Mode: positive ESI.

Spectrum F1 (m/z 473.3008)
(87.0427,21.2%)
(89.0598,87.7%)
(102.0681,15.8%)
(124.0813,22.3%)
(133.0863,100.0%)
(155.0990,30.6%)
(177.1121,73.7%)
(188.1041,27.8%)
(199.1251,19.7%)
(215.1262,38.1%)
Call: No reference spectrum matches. Formula: undetermined. Fragments with one fitting formula: 89.0598 C4H9O2+. Possible markers: 89.0598 (polyethylene glycol unit). Observed at 3.9 min.

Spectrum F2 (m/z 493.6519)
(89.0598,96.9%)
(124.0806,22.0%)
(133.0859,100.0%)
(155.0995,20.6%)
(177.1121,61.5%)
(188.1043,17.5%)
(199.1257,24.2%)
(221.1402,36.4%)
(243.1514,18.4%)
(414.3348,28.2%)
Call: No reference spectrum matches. Formula: undetermined. Fragments with one fitting formula: 89.0598 C4H9O2+. Possible markers: 89.0598 (polyethylene glycol unit). Observed at 3.9 min.

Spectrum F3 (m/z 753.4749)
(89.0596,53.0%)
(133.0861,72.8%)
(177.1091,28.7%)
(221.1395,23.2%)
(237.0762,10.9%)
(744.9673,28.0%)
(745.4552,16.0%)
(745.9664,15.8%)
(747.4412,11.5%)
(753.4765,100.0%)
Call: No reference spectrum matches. Formula: undetermined. Fragments with one fitting formula: 89.0596 C4H9O2+. Possible markers: 89.0596 (polyethylene glycol unit). Observed at 3.9 min.

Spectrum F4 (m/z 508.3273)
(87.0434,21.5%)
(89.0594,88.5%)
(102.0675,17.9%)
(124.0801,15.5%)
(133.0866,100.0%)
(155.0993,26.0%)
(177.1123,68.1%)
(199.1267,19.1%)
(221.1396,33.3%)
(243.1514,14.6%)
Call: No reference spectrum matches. Formula: undetermined. Fragments with one fitting formula: 89.0594 C4H9O2+, 87.0434 C4H7O2+. Possible markers: 89.0594 (polyethylene glycol unit). Observed at 3.9 min.

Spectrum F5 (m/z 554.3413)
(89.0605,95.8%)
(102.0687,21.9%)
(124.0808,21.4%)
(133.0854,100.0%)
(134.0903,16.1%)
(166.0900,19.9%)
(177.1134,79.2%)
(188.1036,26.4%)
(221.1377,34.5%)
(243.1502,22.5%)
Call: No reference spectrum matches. Formula: undetermined. Fragments with one fitting formula: 89.0605 C4H9O2+. Possible markers: 89.0605 (polyethylene glycol unit). Observed at 4.0 min.

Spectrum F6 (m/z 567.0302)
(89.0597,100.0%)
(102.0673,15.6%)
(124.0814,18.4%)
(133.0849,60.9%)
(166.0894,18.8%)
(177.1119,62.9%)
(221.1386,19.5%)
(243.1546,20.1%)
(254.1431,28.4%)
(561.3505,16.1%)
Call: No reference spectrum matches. Formula: undetermined. Fragments with one fitting formula: 89.0597 C4H9O2+. Possible markers: 89.0597 (polyethylene glycol unit). Observed at 4.0 min.

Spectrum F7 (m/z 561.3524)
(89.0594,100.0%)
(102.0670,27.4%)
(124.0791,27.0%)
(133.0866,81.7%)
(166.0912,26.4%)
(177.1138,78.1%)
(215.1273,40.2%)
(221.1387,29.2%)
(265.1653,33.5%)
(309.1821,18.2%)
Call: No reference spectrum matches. Formula: undetermined. Fragments with one fitting formula: 89.0594 C4H9O2+. Possible markers: 89.0594 (polyethylene glycol unit). Observed at 4.0 min.

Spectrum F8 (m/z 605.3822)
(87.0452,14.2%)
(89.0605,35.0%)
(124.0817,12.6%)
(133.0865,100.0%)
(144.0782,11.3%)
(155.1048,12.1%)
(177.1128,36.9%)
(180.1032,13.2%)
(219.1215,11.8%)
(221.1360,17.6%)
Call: Composition C38H53O6+; not identified further. This scan alone may not settle the call. Observed at 4.1 min.
Possible structures for C19H26O3 [2M+H]+ (probability): 0.30 4-Androsten-11beta-ol-3,17-dione, CC12CC(O)C3C(CCC4=CC(=O)CCC43C)C1CCC2=O; 0.15 7alpha-Hydroxyandrost-4-ene-3,17-dione, CC12CCC3C(C(O)CC4=CC(=O)CCC43C)C1CCC2=O; 0.08 9alpha-hydroxy-androst-4-ene-3,17-dione, CC12CCC3(O)C(CCC4=CC(=O)CCC43C)C1CCC2=O; 0.05 6beta-hydroxyandrost-4-ene-3,17-dione, CC12CCC3C(CC(O)C4=CC(=O)CCC43C)C1CCC2=O; 0.42 not listed
Peak formulas, by exact mass: 219.1215 = C10H19O5+

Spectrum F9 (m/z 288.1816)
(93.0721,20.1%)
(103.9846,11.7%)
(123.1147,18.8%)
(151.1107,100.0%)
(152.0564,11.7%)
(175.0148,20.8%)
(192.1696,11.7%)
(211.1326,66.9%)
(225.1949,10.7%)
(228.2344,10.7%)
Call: Best ion formula, uncertain: C14H26NO5+. Observed at 4.3 min.
Possible structures for C14H22O5 [M+NH4]+ (probability): 0.06 CC(=O)OC1CC2CC(OC2(C)C)C1(C)OC(C)=O; 0.05 CC(=O)OC1CCC2(C)C(O)CCC2C1OC(C)=O; 0.03 CC(=O)OC1CCC2(C)OC(=O)CCC2OC1(C)C; 0.86 not listed
Peak formulas, by exact mass: 211.1326 = C12H19O3+ (loss of C2H7NO2); 151.1107 = C10H15O+

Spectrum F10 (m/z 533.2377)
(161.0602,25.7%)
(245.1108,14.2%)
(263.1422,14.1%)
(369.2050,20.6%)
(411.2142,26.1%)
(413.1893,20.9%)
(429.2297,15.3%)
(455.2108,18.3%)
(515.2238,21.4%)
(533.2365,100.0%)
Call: Best ion formula, uncertain: C28H37O10+. Observed at 4.7 min.
Peak formulas, by exact mass: 533.2365 = C28H37O10+ precursor; 515.2238 = C28H35O9+ (loss of H2O); 411.2142 = C25H31O5+; 369.2050 = C23H29O4+; 263.1422 = C19H19O+; 161.0602 = C10H9O2+

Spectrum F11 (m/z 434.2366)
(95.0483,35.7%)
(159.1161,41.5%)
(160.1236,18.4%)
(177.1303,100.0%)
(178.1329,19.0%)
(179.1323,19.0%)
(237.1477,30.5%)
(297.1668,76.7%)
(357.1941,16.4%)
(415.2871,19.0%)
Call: Best ion formula, uncertain: C20H36NO9+. This scan alone may not settle the call. Observed at 4.7 min.

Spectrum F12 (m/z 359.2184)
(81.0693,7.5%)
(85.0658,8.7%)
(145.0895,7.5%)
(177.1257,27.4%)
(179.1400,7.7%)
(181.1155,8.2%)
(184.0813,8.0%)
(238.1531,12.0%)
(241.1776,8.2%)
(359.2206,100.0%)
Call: Best ion formula, uncertain: C20H32NaO4+. Observed at 4.7 min.

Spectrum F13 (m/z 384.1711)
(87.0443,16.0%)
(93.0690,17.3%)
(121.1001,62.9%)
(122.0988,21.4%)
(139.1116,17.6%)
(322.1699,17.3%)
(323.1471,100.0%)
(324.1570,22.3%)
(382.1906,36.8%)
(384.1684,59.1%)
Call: Best ion formula, uncertain: C17H28NaO8+. The selected precursor is its M+1 isotope peak. Observed at 4.7 min.

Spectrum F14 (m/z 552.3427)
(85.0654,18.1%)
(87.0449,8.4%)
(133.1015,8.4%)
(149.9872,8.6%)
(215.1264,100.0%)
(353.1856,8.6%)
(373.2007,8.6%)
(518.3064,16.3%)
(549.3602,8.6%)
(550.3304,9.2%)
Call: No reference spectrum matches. Formula: undetermined. Fragments with one fitting formula: 87.0449 C4H7O2+, 85.0654 C5H9O+. Observed at 4.9 min.

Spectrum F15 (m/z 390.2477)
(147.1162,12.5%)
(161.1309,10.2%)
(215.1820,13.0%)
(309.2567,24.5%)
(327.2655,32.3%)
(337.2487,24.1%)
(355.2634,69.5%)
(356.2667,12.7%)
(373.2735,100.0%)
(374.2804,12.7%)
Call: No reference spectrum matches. Formula: undetermined. Fragments with one fitting formula: 147.1162 C11H15+. Observed at 5.0 min.

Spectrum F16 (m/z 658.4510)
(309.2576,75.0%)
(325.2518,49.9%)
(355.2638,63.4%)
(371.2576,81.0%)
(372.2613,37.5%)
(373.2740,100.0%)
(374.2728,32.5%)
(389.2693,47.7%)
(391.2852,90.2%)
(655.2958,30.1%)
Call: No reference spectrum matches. Formula: undetermined. Observed at 5.2 min.

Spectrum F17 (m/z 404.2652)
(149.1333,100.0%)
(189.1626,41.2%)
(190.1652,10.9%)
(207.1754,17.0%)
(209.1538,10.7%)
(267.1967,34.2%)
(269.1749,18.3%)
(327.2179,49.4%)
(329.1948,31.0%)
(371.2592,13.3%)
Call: Ion C20H38NO7+, likely [M+NH4]+ of C20H34O7; structure open. Observed at 5.3 min.
Peak formulas, by exact mass: 329.1948 = C17H29O6+ (loss of C3H9NO); 327.2179 = C18H31O5+ (loss of C2H7NO2); 269.1749 = C15H25O4+; 267.1967 = C16H27O3+; 209.1538 = C13H21O2+; 189.1626 = C14H21+

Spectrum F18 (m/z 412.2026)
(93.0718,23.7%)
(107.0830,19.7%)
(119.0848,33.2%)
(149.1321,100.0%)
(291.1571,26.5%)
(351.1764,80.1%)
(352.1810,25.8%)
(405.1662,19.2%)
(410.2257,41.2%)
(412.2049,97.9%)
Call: Ion C19H32NaO8+, likely [M+Na]+ of C19H32O8; structure open. The selected precursor is its M+1 isotope peak. Observed at 5.3 min.

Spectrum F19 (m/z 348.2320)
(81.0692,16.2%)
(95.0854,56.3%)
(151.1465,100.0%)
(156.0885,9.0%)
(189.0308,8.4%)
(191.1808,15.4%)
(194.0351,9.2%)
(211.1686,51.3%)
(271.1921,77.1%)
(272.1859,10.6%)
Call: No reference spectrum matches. Formula: undetermined. Fragments with one fitting formula: 95.0854 C7H11+, 81.0692 C6H9+. Observed at 5.6 min.

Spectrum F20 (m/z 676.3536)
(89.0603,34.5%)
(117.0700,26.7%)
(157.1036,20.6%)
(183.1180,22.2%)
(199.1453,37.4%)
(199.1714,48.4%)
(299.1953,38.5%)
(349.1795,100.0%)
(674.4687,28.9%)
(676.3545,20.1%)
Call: Best ion formula, uncertain: C32H54NO14+. Observed at 5.8 min.
Peak formulas, by exact mass: 676.3545 = C32H54NO14+ precursor; 349.1795 = C23H25O3+; 117.0700 = C9H9+; 89.0603 = C4H9O2+

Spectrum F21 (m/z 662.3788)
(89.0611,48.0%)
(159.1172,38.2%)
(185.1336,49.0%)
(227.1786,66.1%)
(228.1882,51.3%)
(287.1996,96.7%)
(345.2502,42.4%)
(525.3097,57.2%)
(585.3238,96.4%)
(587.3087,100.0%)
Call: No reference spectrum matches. Formula: undetermined. Fragments with one fitting formula: 159.1172 C12H15+. Observed at 5.8 min.

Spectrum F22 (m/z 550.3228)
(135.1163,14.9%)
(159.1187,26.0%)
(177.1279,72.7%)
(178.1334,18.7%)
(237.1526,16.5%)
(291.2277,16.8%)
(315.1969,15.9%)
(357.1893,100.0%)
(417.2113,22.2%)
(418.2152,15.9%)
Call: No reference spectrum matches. Formula: undetermined. Fragments with one fitting formula: 135.1163 C10H15+. Observed at 5.9 min.

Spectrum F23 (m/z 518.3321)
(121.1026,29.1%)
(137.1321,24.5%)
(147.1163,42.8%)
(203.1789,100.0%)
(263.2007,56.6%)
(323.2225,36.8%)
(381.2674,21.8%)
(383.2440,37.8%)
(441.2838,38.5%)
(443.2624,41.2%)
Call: Best ion formula, uncertain: C26H48NO9+. Another ion of the same compound would help confirm this. Observed at 5.9 min.
Peak formulas, by exact mass: 443.2624 = C23H39O8+ (loss of C3H9NO); 441.2838 = C24H41O7+ (loss of C2H7NO2); 383.2440 = C21H35O6+; 381.2674 = C25H35NO2+•; 323.2225 = C19H31O4+; 263.2007 = C17H27O2+; 203.1789 = C15H23+; 147.1163 = C11H15+; 137.1321 = C10H17+

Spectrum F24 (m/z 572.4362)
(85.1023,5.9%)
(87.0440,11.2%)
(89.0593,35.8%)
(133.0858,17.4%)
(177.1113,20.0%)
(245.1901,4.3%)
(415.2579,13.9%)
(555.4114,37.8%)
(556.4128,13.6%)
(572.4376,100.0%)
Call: Best ion formula, uncertain: C28H62NO10+. Observed at 6.0 min.
Possible structures for C28H58O10 [M+NH4]+ (probability): 0.19 CCCCCCCCCCOCCOCCOCCOCCOCCOCCOCCOCCOCCO; 0.03 OCCOCCOCCOCCOCCCCCCCCCCCCOCCOCCOCCOCCO; 0.78 not listed
Peak formulas, by exact mass: 572.4376 = C28H62NO10+ precursor; 555.4114 = C28H59O10+ (loss of NH3); 245.1901 = C17H25O+; 89.0593 = C4H9O2+; 87.0440 = C4H7O2+

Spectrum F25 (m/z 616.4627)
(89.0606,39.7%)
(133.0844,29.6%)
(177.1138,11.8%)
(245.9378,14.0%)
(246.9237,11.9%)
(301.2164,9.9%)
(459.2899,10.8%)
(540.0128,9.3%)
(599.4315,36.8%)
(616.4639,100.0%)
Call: Best ion formula, uncertain: C30H66NO11+. Observed at 6.0 min.

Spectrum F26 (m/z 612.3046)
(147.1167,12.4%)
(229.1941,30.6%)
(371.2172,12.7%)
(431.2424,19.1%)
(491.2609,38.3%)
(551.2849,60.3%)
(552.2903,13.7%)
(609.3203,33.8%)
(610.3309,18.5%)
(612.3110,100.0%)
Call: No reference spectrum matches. Formula: undetermined. Fragments with one fitting formula: 147.1167 C11H15+. Observed at 6.1 min.

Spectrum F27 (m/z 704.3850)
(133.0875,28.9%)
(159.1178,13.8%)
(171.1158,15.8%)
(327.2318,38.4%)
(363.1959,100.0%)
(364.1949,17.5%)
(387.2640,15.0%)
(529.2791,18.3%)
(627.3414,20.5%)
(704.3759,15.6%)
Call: Best ion formula, uncertain: C34H58NO14+. Observed at 6.1 min.
Peak formulas, by exact mass: 704.3759 = C34H58NO14+ precursor; 364.1949 = C16H30NO8+; 363.1959 = C24H27O3+; 327.2318 = C22H31O2+; 171.1158 = C13H15+

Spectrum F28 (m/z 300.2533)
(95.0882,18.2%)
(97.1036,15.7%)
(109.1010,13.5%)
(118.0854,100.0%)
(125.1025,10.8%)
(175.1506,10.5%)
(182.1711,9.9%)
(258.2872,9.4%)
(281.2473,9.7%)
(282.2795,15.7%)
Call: Tentatively Val-C12:0, CCCCCCCCCCCC(=O)NC(C(=O)O)C(C)C or a related isomer (C17H33NO3, [M+H]+). Observed at 6.2 min.
Possible structures for C17H33NO3 [M+H]+ (probability): 0.25 Val-C12:0, CCCCCCCCCCCC(=O)NC(C(=O)O)C(C)C; 0.06 2-(dodecanoylamino)pentanoic acid, CCCCCCCCCCCC(=O)NC(CCC)C(=O)O; 0.69 not listed
Peak formulas, by exact mass: 118.0854 = C5H12NO2+; 109.1010 = C8H13+

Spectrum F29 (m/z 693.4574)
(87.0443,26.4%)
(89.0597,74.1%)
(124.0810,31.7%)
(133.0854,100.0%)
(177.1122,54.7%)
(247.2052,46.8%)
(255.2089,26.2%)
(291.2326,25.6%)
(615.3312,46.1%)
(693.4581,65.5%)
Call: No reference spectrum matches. Ranked ion formulas (unconfirmed): C39H65O10+ (60% of fragment height). Fragments with one fitting formula: 89.0597 C4H9O2+, 87.0443 C4H7O2+. Possible markers: 89.0597 (polyethylene glycol unit). Observed at 6.2 min.

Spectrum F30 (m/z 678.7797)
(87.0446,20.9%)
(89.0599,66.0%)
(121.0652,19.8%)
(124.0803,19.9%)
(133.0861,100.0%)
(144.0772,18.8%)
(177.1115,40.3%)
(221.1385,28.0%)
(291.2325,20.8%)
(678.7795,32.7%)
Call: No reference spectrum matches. Formula: undetermined. Fragments with one fitting formula: 121.0652 C8H9O+, 89.0599 C4H9O2+, 87.0446 C4H7O2+. Possible markers: 89.0599 (polyethylene glycol unit). Observed at 6.2 min.

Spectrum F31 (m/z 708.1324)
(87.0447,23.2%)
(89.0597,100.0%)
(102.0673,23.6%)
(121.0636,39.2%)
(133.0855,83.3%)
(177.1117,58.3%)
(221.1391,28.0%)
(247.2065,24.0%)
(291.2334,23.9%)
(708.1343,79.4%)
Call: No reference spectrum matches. Formula: undetermined. Fragments with one fitting formula: 89.0597 C4H9O2+, 87.0447 C4H7O2+. Possible markers: 89.0597 (polyethylene glycol unit). Observed at 6.2 min.

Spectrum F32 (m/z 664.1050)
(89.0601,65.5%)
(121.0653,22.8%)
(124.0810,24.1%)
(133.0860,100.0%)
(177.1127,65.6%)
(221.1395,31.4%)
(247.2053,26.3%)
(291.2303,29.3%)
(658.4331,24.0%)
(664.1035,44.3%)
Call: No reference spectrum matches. Formula: undetermined. Fragments with one fitting formula: 121.0653 C8H9O+, 89.0601 C4H9O2+. Possible markers: 89.0601 (polyethylene glycol unit). Observed at 6.2 min.

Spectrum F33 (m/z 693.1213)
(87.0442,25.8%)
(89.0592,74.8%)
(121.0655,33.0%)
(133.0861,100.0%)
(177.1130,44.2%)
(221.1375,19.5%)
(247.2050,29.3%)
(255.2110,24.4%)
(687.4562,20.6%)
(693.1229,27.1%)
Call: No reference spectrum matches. Formula: undetermined. Fragments with one fitting formula: 121.0655 C8H9O+, 89.0592 C4H9O2+, 87.0442 C4H7O2+. Possible markers: 89.0592 (polyethylene glycol unit). Observed at 6.2 min.

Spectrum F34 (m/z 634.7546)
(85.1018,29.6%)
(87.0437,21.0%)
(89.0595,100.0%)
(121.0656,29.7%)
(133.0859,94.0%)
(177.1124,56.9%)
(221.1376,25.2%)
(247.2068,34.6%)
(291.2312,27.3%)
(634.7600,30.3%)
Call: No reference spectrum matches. Formula: undetermined. Fragments with one fitting formula: 89.0595 C4H9O2+, 87.0437 C4H7O2+, 85.1018 C6H13+. Possible markers: 89.0595 (polyethylene glycol unit). Observed at 6.2 min.

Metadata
Organism: Homo sapiens
Mass spectrometer: maXis
Study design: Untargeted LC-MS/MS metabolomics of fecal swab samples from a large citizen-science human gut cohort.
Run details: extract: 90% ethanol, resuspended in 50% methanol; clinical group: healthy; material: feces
Dataset: AmericanGut3K dataset
Repository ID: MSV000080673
